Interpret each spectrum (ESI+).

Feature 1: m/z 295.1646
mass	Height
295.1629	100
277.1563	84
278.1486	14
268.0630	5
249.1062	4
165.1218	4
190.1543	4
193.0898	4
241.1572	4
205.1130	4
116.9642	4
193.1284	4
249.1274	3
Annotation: Tentative formulas, best first: C15H23N2O4+ 0.79. Top candidate: [M+H]+ of C15H22N2O4. Assuming C15H23N2O4+: main product ions: 277.1563 C15H21N2O3+, 241.1572 C12H21N2O3+, 165.1218 C6H17N2O3+. Losses from the precursor: H2O to 277.1563. RT 200 s.

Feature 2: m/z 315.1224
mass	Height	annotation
149.0584	100	C9H9O2+ (C9H10O3 lost)
105.0349	17	C7H5O+ benzoyl
150.0604	16
149.0206	6
264.0867	6
183.1108	5
99.0831	4
227.0600	4
263.0803	4
Annotation: [M+H]+ of C18H18O5, probably Diethylene glycol dibenzoate, O=C(OCCOCCOC(=O)c1ccccc1)c1ccccc1. A better scan would help confirm this. RT 186 s.
Chance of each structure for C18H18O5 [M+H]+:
- Diethylene glycol dibenzoate, O=C(OCCOCCOC(=O)c1ccccc1)c1ccccc1 0.87
- other 0.13

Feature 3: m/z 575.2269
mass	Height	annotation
365.1339	100	C20H22NaO5+
366.1432	32
233.0789	24
337.1046	13
367.2022	9
261.1108	9
338.1159	6
149.0605	6	C9H9O2+
365.0125	6
233.0441	5
339.1135	5
161.1030	5
118.0884	5
440.1911	5
321.1719	5	C18H25O5+
351.1699	5	C24H24NaO+
161.0358	5
383.1983	5
145.0984	5
287.0645	5
412.1540	4
155.0831	4
Annotation: Tentative composition C31H36NaO9+. A better scan would help confirm this. RT 200 s.

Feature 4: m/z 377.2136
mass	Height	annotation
189.1105	100	C9H17O4+ (C9H16O4 lost)
171.1008	26	C9H15O3+
190.1153	16
125.0953	8	C8H13O+
171.0742	5
211.1661	4
149.0564	4
Annotation: Tentatively Azelaic acid, O=C(O)CCCCCCCC(=O)O (C9H16O4, [2M+H]+). This ion alone may not settle the call. RT 186 s.

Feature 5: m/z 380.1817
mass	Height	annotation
248.1371	100
189.1155	34
249.1417	21
125.1003	14
190.1083	7	C8H16NO4+ (C10H10N2O2 lost)
172.1060	6
378.2283	6
179.0521	6
245.1010	6	C11H17O6+ (C7H9N3 lost)
296.0889	5	C12H14N3O6+ (C6H12 lost)
195.0527	5
292.0948	5	C13H14N3O5+ (C5H12O lost)
357.1219	5
126.0959	4
250.1341	4	C16H16N3+ (C2H10O6 lost)
345.1130	4
250.8979	4
360.1557	4
335.1975	4
363.1770	4
Annotation: Tentatively CCCCCC(=O)Cc1cnc2ccn(C3OC(CO)C(O)C3O)c(=O)n12 (C18H25N3O6, [M+H]+). A better scan would help confirm this. RT 185 s.
Chance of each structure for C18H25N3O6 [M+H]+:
- CCCCCC(=O)Cc1cnc2ccn(C3OC(CO)C(O)C3O)c(=O)n12 0.56
- other 0.44

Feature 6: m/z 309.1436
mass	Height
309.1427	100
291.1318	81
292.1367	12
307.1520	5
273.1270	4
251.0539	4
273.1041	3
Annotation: Tentative formulas, best first: C15H21N2O5+ 0.68. Top candidate: [M+H]+ of C15H20N2O5. Losses from the precursor: H2O to 291.1318. RT 191 s.

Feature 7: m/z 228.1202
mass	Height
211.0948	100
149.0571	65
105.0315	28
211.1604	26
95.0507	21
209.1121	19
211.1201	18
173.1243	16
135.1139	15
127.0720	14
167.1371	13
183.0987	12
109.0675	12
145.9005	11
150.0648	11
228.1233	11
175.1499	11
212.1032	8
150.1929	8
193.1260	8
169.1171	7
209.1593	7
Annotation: The ion is C11H18NO4+. A better scan would help confirm this. Much of the strong signal is not assigned to this ion. RT 204 s.

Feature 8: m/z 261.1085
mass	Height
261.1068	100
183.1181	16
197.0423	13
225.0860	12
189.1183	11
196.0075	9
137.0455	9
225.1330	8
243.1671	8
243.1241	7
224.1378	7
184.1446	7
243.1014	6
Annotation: Tentative composition C13H18NaO4+. This ion alone may not settle the call. RT 194 s.

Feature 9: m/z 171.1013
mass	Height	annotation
125.0966	100	C8H13O+ (CH2O2 lost)
97.1028	51	C7H13+ (C2H2O3 lost)
107.0855	18	C8H11+ (CH2O2 + H2O lost)
126.0964	17
97.0839	13
101.1002	12
109.1010	11	C8H13+ (CH2O3 lost)
143.1049	11
81.0677	8
108.0739	8
87.0323	7
93.0666	7
125.0518	7
143.0813	6
101.0615	5	C5H9O2+ (C4H6O lost)
135.0815	5	C9H11O+ (2 H2O lost)
Annotation: The ion is C9H15O3+. A better scan would help confirm this. RT 186 s.

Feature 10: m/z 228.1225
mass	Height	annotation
149.0595	100	C9H9O2+ (C2H9NO2 lost)
211.0960	49	C11H15O4+ (NH3 lost)
105.0351	26	C7H5O+ benzoyl
150.0621	10
212.0999	4
Annotation: [M+NH4]+ of C11H14O4, probably 2-(2-Hydroxyethoxy)ethyl benzoate, O=C(OCCOCCO)c1ccccc1. Class: Benzene and substituted derivatives. RT 197 s.
Chance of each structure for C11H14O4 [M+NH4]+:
- 2-(2-Hydroxyethoxy)ethyl benzoate, O=C(OCCOCCO)c1ccccc1 0.80
- other 0.20

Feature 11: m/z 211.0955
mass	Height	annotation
149.0586	100	C9H9O2+ (C2H6O2 lost)
105.0335	45	C7H5O+ benzoyl
150.0643	13
106.0373	5
Annotation: [M+H]+ of C11H14O4, probably 2-(2-Hydroxyethoxy)ethyl benzoate, O=C(OCCOCCO)c1ccccc1. RT 199 s.
Chance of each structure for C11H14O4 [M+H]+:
- 2-(2-Hydroxyethoxy)ethyl benzoate, O=C(OCCOCCO)c1ccccc1 0.76
- other 0.24

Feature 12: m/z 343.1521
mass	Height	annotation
163.0753	100	C10H11O2+ (C10H12O3 lost)
105.0382	17
164.0689	15
163.0455	12
105.0163	11
195.1393	6	C12H19O2+ (C8H4O3 lost)
182.0829	6
309.1947	6
177.1347	5
181.0415	5
226.0128	5
257.1591	5
105.0665	5
177.1067	5
187.1297	5
153.0846	4
203.0518	4
187.0491	4
271.1878	4
99.0861	4
184.1050	4
290.2069	4
Annotation: Tentatively Di(propylene glycol) dibenzoate, CC(COCC(C)OC(=O)c1ccccc1)OC(=O)c1ccccc1 (C20H22O5, [M+H]+). RT 206 s.
Chance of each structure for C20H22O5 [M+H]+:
- Di(propylene glycol) dibenzoate, CC(COCC(C)OC(=O)c1ccccc1)OC(=O)c1ccccc1 0.54
- 3-(3-benzoyloxypropoxy)propyl benzoate, O=C(OCCCOCCCOC(=O)c1ccccc1)c1ccccc1 0.05
- 2-(2-benzoyloxypropoxy)propyl benzoate, CC(COC(=O)c1ccccc1)OCC(C)OC(=O)c1ccccc1 0.05
- other 0.36

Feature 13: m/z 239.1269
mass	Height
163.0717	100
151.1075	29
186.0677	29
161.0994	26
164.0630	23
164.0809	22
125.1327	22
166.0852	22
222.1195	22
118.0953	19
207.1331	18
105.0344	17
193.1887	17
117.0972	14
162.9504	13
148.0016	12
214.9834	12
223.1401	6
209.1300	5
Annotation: The ion is C13H19O4+. A better scan would help confirm this. Much of the strong signal is not assigned to this ion. RT 206 s.

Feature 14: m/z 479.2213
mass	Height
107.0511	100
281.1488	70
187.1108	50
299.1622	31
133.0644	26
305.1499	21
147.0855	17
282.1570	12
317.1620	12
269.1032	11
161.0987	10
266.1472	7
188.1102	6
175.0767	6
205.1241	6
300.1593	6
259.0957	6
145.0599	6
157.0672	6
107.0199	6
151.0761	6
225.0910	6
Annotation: Tentative composition C25H35O9+. A better scan would help confirm this. Much of the strong signal is not assigned to this ion. RT 189 s.

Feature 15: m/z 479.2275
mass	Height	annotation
107.0497	100	C7H7O+
281.1542	77	C19H21O2+ (C6H14O7 lost)
187.1092	63
299.1643	43	C19H23O3+ (C6H12O6 lost)
282.1592	31
317.1692	29
133.0644	20	C9H9O+
323.1539	15
282.1051	14
161.0840	13
147.0768	13
301.1368	12
233.0744	12
300.1749	11
175.0788	10
121.0625	10
253.1191	10
305.1480	10
347.1557	10
176.1005	10
188.1148	10
162.1025	9
Annotation: C25H35O9+; most likely C25H34O9 as [M+H]+. No structure assigned. A better scan would help confirm this. RT 190 s.
Chance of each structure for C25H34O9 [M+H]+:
- OCC1OC(OC(CCc2ccc(O)cc2)CC(O)CCc2ccc(O)cc2)C(O)C(O)C1O 0.28
- OCC1OC(OC(CCc2ccc(O)cc2)C(O)CCCc2ccc(O)cc2)C(O)C(O)C1O 0.05
- OCC1OC(OC(CCCCc2ccc(O)c(O)c2)CCc2ccc(O)cc2)C(O)C(O)C1O 0.03
- other 0.64

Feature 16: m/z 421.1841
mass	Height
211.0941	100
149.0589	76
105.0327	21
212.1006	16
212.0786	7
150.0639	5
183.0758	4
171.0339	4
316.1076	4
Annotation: The ion is C22H29O8+. This ion alone may not settle the call. Much of the strong signal is not assigned to this ion. RT 198 s.

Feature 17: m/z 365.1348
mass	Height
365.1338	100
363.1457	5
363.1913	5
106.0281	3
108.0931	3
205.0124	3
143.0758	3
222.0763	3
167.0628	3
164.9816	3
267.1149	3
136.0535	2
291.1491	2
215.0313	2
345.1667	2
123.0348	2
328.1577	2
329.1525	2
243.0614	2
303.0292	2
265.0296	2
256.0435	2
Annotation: The ion is C20H22NaO5+. This ion alone may not settle the call. RT 204 s.

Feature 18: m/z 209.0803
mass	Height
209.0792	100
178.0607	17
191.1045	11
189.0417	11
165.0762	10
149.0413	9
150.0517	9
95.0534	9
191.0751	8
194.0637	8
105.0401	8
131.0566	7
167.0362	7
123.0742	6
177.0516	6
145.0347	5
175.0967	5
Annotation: The ion is C11H13O4+. A better scan would help confirm this. RT 184 s.

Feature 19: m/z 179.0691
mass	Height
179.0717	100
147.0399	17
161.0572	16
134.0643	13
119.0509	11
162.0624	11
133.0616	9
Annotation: The ion is C10H11O3+. A better scan would help confirm this. RT 181 s.

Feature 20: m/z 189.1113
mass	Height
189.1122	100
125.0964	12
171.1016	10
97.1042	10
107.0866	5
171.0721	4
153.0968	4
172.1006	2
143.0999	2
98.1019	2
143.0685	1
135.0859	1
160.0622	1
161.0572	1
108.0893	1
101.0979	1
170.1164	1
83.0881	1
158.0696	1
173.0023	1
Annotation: The ion is C9H17O4+. A better scan would help confirm this. RT 185 s.

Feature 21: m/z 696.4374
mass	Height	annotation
696.4412	100	C30H66NO16+ (precursor)
133.0885	46
177.1080	27
295.1714	23	C20H23O2+
679.4138	23	C30H63O16+ (NH3 lost)
549.1570	23
679.3356	19
178.1107	17
267.0654	16	C16H11O4+
167.0701	16	C9H11O3+
397.2380	15
227.0394	15	C6H11O9+
245.0709	14
89.0321	14
175.0972	13	C8H15O4+
272.1056	13	C19H14NO+
248.1438	12	C18H18N+
441.2740	12
380.1692	12	C19H26NO7+
507.2467	12
371.0809	12	C12H19O13+
507.2003	12
Annotation: Tentative composition C30H66NO16+. A better scan would help confirm this. RT 185 s.

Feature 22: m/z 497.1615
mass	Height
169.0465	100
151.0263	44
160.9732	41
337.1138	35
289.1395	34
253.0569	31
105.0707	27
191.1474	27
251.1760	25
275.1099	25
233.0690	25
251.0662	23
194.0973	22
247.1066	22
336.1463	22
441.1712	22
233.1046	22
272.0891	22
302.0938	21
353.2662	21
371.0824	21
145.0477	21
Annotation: Tentative composition C23H29O12+. A better scan would help confirm this. Much of the strong signal is not assigned to this ion. RT 200 s.

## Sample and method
Source: Homo sapiens
Mass spectrometer: maXis
Preparation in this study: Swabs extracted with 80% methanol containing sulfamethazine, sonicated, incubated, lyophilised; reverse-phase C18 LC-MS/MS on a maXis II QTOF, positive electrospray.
This injection: treatment: decomposition of donor body outdoors; material: skin swab; extract: 80% methanol; method: reverse phase C18, positive ESI, maXis II; clinical group: deceased
Title: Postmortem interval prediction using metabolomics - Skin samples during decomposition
